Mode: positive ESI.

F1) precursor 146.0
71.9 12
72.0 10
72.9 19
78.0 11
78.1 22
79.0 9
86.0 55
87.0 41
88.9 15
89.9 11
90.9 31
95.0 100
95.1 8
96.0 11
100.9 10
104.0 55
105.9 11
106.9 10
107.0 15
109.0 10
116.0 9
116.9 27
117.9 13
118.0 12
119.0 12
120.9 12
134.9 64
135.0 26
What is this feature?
Likely inorganic or metal-containing ion. This scan alone may not settle the call. It comes off at 1.0 min.

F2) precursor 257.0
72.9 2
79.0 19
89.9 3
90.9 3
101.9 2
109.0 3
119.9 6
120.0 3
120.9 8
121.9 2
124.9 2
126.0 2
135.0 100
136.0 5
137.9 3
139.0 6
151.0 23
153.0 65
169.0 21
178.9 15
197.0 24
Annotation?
Likely inorganic or metal-containing ion. It comes off at 1.1 min.

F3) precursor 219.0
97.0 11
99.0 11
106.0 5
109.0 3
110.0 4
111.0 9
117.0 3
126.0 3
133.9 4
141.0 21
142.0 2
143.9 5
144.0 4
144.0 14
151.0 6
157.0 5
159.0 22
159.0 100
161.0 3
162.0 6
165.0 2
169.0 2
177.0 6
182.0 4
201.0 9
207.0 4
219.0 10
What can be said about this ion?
Likely inorganic or metal-containing ion. This scan alone may not settle the call. It comes off at 1.1 min.

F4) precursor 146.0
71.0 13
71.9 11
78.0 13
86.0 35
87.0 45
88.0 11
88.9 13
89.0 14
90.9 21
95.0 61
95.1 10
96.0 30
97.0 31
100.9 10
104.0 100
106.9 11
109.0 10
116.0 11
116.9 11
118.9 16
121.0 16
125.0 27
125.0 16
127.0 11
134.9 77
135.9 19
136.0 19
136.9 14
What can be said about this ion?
Likely inorganic or metal-containing ion. This scan alone may not settle the call. It comes off at 1.0 min.

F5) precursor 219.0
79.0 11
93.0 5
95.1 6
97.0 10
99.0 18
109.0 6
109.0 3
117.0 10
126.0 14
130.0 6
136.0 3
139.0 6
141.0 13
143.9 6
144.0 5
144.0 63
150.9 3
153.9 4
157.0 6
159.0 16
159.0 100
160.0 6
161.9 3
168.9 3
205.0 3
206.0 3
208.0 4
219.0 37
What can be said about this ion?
Likely inorganic or metal-containing ion. This scan alone may not settle the call. It comes off at 1.0 min.

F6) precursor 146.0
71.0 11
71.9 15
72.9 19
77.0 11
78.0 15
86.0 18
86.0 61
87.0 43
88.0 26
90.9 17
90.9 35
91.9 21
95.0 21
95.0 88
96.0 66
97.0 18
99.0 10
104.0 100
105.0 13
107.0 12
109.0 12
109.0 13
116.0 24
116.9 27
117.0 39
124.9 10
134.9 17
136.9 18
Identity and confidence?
Likely inorganic or metal-containing ion. This scan alone may not settle the call. It comes off at 1.0 min.

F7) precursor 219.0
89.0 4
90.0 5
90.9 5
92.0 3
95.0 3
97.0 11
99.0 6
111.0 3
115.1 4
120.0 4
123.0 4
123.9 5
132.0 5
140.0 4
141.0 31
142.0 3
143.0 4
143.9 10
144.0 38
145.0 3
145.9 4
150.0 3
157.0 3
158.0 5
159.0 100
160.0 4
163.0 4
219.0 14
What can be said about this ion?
Likely inorganic or metal-containing ion. This scan alone may not settle the call. It comes off at 1.0 min.

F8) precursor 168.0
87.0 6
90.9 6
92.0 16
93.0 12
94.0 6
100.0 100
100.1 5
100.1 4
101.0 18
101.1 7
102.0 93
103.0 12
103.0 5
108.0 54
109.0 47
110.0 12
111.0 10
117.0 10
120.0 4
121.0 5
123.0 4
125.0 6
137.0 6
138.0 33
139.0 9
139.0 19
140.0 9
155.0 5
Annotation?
Likely magnesium adduct ion: MgC5H8N2OS+. It comes off at 0.9 min.

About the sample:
Acquired on: Maxis II HD Bruker q-TOF
Run type: standard
Data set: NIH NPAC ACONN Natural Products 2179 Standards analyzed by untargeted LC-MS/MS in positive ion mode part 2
